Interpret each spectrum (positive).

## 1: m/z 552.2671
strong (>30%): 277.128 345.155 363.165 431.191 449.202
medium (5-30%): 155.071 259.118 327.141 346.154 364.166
Not annotated. RT 930 s.

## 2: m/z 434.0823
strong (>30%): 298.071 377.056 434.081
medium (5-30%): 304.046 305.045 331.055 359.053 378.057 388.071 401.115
Candidate ion formulas, none certain: C22H16N3O5S+ (82% of fragment height). RT 924 s.

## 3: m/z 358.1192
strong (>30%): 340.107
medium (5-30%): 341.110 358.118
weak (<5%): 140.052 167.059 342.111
Precursor loses H2O to 340.107. Candidate ion formulas, none certain: C16H19F3N3OS+ (66% of fragment height). RT 936 s.

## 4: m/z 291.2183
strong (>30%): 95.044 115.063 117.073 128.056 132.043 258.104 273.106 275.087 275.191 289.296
No confident match or formula. RT 928 s.

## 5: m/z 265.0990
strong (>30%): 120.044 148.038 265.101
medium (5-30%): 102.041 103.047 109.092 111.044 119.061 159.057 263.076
By mass alone: 111.044 C6H7O2+. Candidate ion formulas, none certain: C13H14FN2O3+ (66% of fragment height). RT 926 s.

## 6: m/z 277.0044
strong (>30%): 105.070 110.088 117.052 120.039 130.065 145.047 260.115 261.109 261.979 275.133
No confident match or formula. RT 934 s.

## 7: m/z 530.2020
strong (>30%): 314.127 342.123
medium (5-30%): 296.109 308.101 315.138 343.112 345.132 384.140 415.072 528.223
Precursor loses C6H10O4 to 384.140. RT 926 s.

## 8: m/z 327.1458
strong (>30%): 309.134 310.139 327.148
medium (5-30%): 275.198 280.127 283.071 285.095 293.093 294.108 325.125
Precursor loses H2O to 309.134, C3H6 to 285.095. RT 929 s.

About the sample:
Organism or sample type: Paracoccus homiensis
Acquired on: micrOTOF-Q II
Study design: Marine bacteria isolates were grown in A1 liquid medium and extracted with ethyl acetate for molecular networking. Isolates are annotated with insecticidal and cytotoxic activity and origin.
Sample metadata: insecticidal activity class: C; medium: A1 liquid medium; material: bacterial culture extract; extract: ethyl acetate; method: C18 reverse phase, ESI positive, micrOTOF-Q II
Study: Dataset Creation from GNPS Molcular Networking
Tags: Marine, Bacteria
MassIVE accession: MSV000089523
